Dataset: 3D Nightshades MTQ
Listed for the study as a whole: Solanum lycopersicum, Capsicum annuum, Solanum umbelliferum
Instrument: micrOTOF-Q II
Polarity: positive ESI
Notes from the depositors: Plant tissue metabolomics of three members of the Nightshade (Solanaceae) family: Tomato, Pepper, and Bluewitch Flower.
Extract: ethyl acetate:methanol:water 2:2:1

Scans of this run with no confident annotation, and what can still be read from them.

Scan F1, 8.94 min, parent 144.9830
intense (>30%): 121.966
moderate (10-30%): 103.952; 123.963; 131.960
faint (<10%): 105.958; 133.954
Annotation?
Reads as inorganic or metal-containing ion. A better scan would help confirm this. (p = 0.65)

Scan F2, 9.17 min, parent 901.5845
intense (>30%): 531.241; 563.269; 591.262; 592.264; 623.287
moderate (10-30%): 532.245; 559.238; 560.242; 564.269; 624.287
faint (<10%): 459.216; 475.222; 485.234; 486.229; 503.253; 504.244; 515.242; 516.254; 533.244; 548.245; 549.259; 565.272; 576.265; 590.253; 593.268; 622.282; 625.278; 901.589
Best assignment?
Ion formula probably C56H77N4O6+. A better scan would help confirm this. (p = 0.72).
Annotated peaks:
- m/z 531.241 C33H31N4O3+
- m/z 559.238 C34H31N4O4+
- m/z 560.242 C36H34NO5+
- m/z 563.269 C34H35N4O4+
- m/z 564.269 C36H38NO5+
- m/z 590.253 C37H36NO6+
- m/z 591.262 C35H35N4O5+
- m/z 623.287 C36H39N4O6+
- m/z 901.589 precursor
Chance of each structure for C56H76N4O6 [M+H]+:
- C=CC1=C(C)C2=NC1=CC1=NC(=CC3=C(C)C4=C(O)C(OC)(C(=O)OC)C(=C5NC(=C2)C(C)C5CCC(=O)OCC=C(C)CCCC(C)CCCC(C)CCCC(C)C)C4=N3)C(CC)=C1C 0.12
- other 0.88

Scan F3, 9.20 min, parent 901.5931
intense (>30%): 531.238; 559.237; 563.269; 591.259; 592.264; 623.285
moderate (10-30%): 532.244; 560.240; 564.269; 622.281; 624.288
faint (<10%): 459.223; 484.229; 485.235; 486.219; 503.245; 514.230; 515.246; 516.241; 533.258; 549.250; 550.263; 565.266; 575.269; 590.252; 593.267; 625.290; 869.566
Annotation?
Ion formula probably C56H77N4O6+. A better scan would help confirm this. (p = 0.72).
Annotated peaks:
- m/z 531.238 C33H31N4O3+
- m/z 549.250 C33H33N4O4+
- m/z 559.237 C34H31N4O4+
- m/z 563.269 C34H35N4O4+
- m/z 564.269 C36H38NO5+
- m/z 590.252 C37H36NO6+
- m/z 591.259 C35H35N4O5+
- m/z 623.285 C36H39N4O6+
Chance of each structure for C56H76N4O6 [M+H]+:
- C=CC1=C(C)C2=NC1=CC1=NC(=CC3=C(C)C4=C(O)C(OC)(C(=O)OC)C(=C5NC(=C2)C(C)C5CCC(=O)OCC=C(C)CCCC(C)CCCC(C)CCCC(C)C)C4=N3)C(CC)=C1C 0.12
- other 0.88

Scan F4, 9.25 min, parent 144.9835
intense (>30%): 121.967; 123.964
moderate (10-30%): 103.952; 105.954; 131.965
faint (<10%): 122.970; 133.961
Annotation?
Ion formula probably C5H2N2NaS+. This spectrum alone may not be enough to confirm it. Much of the strong signal is not assigned to this ion.

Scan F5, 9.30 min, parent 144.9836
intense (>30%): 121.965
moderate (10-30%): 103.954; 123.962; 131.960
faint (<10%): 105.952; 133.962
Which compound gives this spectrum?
Reads as inorganic or metal-containing ion. A better scan would help confirm this. (p = 0.54)

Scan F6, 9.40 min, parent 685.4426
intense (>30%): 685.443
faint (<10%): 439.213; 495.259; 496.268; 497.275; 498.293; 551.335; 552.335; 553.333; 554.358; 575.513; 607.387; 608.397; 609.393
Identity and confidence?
[M+Na]+ of C42H63O4P, probably Tris(2,4-di-tert-butylphenyl)phosphate, CC(C)(C)c1ccc(OP(=O)(Oc2ccc(C(C)(C)C)cc2C(C)(C)C)Oc2ccc(C(C)(C)C)cc2C(C)(C)C)c(C(C)(C)C)c1. This ion alone may not settle the call. (p = 0.74).
Annotated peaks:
- m/z 495.259 C28H41NaO4P+
- m/z 497.275 C28H43NaO4P+
- m/z 551.335 C34H48O4P+
- m/z 607.387 C36H57NaO4P+ loss of C6H6
- m/z 685.443 precursor

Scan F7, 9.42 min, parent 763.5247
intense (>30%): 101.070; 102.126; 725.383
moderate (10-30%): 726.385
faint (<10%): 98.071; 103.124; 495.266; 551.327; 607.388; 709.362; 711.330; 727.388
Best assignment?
Ion formula probably C42H77NaO8P+. This ion alone may not settle the call. Much of the strong signal is not assigned to this ion.

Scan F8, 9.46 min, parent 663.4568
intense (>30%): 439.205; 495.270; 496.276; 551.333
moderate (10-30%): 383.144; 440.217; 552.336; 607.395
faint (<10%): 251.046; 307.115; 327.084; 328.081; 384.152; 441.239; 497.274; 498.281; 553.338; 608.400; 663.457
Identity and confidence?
[M+H]+ of C42H63O4P, probably Tris(2,4-di-tert-butylphenyl)phosphate, CC(C)(C)c1ccc(OP(=O)(Oc2ccc(C(C)(C)C)cc2C(C)(C)C)Oc2ccc(C(C)(C)C)cc2C(C)(C)C)c(C(C)(C)C)c1. (p = 0.83).
Annotated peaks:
- m/z 383.144 C22H24O4P+
- m/z 439.205 C26H32O4P+
- m/z 495.270 C30H40O4P+
- m/z 551.333 C34H48O4P+
- m/z 607.395 C38H56O4P+ loss of C4H8
- m/z 663.457 precursor
Chance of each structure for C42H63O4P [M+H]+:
- Tris(2,4-di-tert-butylphenyl)phosphate, CC(C)(C)c1ccc(OP(=O)(Oc2ccc(C(C)(C)C)cc2C(C)(C)C)Oc2ccc(C(C)(C)C)cc2C(C)(C)C)c(C(C)(C)C)c1 0.83
- other 0.17

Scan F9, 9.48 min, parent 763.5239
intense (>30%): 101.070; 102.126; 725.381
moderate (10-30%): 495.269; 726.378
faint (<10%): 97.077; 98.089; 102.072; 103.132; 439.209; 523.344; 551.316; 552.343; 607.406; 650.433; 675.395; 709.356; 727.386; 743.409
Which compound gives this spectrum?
Ion formula probably C42H77NaO8P+. This ion alone may not settle the call. Much of the strong signal is not assigned to this ion.

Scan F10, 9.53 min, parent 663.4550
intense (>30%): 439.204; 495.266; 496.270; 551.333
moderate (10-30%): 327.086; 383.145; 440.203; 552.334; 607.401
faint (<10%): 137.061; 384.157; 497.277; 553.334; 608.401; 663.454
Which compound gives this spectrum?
[M+H]+ of C42H63O4P, probably Tris(2,4-di-tert-butylphenyl)phosphate, CC(C)(C)c1ccc(OP(=O)(Oc2ccc(C(C)(C)C)cc2C(C)(C)C)Oc2ccc(C(C)(C)C)cc2C(C)(C)C)c(C(C)(C)C)c1. (p = 0.83).
Annotated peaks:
- m/z 383.145 C22H24O4P+
- m/z 439.204 C26H32O4P+
- m/z 495.266 C30H40O4P+
- m/z 497.277 C30H42O4P+
- m/z 551.333 C34H48O4P+
- m/z 663.454 precursor
Chance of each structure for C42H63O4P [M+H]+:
- Tris(2,4-di-tert-butylphenyl)phosphate, CC(C)(C)c1ccc(OP(=O)(Oc2ccc(C(C)(C)C)cc2C(C)(C)C)Oc2ccc(C(C)(C)C)cc2C(C)(C)C)c(C(C)(C)C)c1 0.83
- other 0.17

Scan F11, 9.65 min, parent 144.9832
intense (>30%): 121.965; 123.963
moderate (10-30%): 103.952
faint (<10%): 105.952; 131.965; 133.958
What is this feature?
Reads as inorganic or metal-containing ion. (p = 0.80)

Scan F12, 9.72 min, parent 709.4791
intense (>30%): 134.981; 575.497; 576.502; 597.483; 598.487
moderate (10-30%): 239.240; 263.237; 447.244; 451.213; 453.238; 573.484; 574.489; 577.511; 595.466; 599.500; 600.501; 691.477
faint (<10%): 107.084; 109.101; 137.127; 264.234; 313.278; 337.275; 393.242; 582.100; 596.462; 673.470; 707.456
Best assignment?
[M+Na]+ of C38H71O8P; a weak lead is CCCCCC=CCC=CCCCCCCCC(=O)OC(COC(=O)CCCCCCCCCCCCCCC)COP(=O)(O)OC or something close to it. (p = 0.64).
Annotated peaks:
- m/z 109.101 C8H13+
- m/z 134.981 CH5NaO4P+
- m/z 239.240 C16H31O+
- m/z 447.244 C20H41NaO7P+
- m/z 453.238 C22H39NaO6P+
Chance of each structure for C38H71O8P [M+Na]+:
- CCCCCC=CCC=CCCCCCCCC(=O)OC(COC(=O)CCCCCCCCCCCCCCC)COP(=O)(O)OC 0.64
- CCCCCC=CCC=CCCCCCCCC(=O)OCC(COP(=O)(O)OC)OC(=O)CCCCCCCCCCCCCCC (in silico) 0.04
- CCCCC=CCCCCCCCC(=O)OCC(COP(=O)(O)OC)OC(=O)CCCCCCCCCC=CCCCCCCCC 0.03
- other 0.29

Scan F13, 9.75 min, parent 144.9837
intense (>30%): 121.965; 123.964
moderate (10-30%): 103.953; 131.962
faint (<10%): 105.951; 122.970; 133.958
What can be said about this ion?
Ion formula probably C5H2N2NaS+. This spectrum alone may not be enough to confirm it. Much of the strong signal is not assigned to this ion.

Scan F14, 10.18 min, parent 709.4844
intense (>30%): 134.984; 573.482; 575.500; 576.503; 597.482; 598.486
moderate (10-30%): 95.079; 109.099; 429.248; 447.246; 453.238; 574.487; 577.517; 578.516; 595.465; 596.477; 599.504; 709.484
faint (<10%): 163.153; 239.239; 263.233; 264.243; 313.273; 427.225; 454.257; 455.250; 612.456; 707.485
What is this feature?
Ion formula probably C38H71NaO8P+. A better scan would help confirm this. (p = 0.72).
Annotated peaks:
- m/z 134.984 C3H4O4P+
- m/z 239.239 C16H31O+
- m/z 263.233 C16H32NaO+
- m/z 313.273 C19H37O3+
- m/z 453.238 C22H39NaO6P+
- m/z 455.250 C22H41NaO6P+
- m/z 599.504 C37H68NaO4+
- m/z 709.484 precursor
Chance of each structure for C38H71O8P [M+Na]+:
- CCCCCC=CCC=CCCCCCCCC(=O)OC(COC(=O)CCCCCCCCCCCCCCC)COP(=O)(O)OC 0.30
- other 0.70

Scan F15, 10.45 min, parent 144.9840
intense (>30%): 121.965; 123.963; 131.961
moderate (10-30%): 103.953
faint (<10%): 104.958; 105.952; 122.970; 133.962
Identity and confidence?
Ion formula probably C5H2N2NaS+. This spectrum alone may not be enough to confirm it. Much of the strong signal is not assigned to this ion.

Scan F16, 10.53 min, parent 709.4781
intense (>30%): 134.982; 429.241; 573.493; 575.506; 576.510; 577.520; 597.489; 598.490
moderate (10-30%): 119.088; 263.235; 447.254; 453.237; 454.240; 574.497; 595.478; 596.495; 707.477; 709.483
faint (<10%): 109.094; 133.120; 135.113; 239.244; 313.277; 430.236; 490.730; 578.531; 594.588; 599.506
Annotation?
Ion formula probably C38H71NaO8P+. (p = 0.55).
Annotated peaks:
- m/z 134.982 CH5NaO4P+
- m/z 313.277 C19H37O3+
- m/z 447.254 C22H40O7P+
- m/z 453.237 C22H39NaO6P+
- m/z 573.493 C37H65O4+
- m/z 595.478 C34H69NaO4P+
- m/z 599.506 C37H68NaO4+
Chance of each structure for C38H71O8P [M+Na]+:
- CCCCCC=CCC=CCCCCCCCC(=O)OC(COC(=O)CCCCCCCCCCCCCCC)COP(=O)(O)OC 0.29
- CCCCCCC=CCC=CCCCCCCCC(=O)OC(COC(=O)CCCCCCCCCCCCCC)COP(=O)(O)OC 0.04
- CCCCCC=CCC=CCCCCCCCC(=O)OCC(COP(=O)(O)OC)OC(=O)CCCCCCCCCCCCCCC (in silico) 0.03
- CCCCC=CCC=CCCCCCCCC(=O)OC(COC(=O)CCCCCCCCCCCCCCCC)COP(=O)(O)OC 0.03
- other 0.61

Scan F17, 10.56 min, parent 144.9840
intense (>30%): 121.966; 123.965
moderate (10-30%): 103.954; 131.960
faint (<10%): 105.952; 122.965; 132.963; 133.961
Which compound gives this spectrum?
Ion formula probably C5H2N2NaS+. This spectrum alone may not be enough to confirm it. Much of the strong signal is not assigned to this ion.

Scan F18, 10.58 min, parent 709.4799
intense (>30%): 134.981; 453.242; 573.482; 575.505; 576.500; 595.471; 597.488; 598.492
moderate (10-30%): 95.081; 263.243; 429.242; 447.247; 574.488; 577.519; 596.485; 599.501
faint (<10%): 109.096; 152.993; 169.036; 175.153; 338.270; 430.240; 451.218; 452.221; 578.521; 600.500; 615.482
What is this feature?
The ion is C38H71NaO8P+. (p = 0.93).
Annotated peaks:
- m/z 134.981 CH5NaO4P+
- m/z 152.993 CH7NaO5P+
- m/z 451.218 C22H37NaO6P+
- m/z 599.501 C37H68NaO4+

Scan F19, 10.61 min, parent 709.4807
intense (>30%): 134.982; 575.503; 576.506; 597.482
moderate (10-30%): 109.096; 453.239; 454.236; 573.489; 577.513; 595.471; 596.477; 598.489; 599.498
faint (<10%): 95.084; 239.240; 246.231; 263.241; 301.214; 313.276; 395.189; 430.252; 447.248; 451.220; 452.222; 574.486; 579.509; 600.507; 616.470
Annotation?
[M+Na]+ of C38H71O8P; a weak lead is CCCCCC=CCC=CCCCCCCCC(=O)OC(COC(=O)CCCCCCCCCCCCCCC)COP(=O)(O)OC or something close to it. Likely class: Glycerophospholipids. (p = 0.66).
Annotated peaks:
- m/z 134.982 CH5NaO4P+
- m/z 239.240 C16H31O+
- m/z 313.276 C19H37O3+
- m/z 451.220 C22H37NaO6P+
- m/z 453.239 C22H39NaO6P+
Chance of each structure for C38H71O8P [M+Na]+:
- CCCCCC=CCC=CCCCCCCCC(=O)OC(COC(=O)CCCCCCCCCCCCCCC)COP(=O)(O)OC 0.66
- CCCCCC=CCC=CCCCCCCCC(=O)OCC(COP(=O)(O)OC)OC(=O)CCCCCCCCCCCCCCC (in silico) 0.04
- CCCCC=CCCCCCCCC(=O)OCC(COP(=O)(O)OC)OC(=O)CCCCCCCCCC=CCCCCCCCC 0.03
- other 0.27
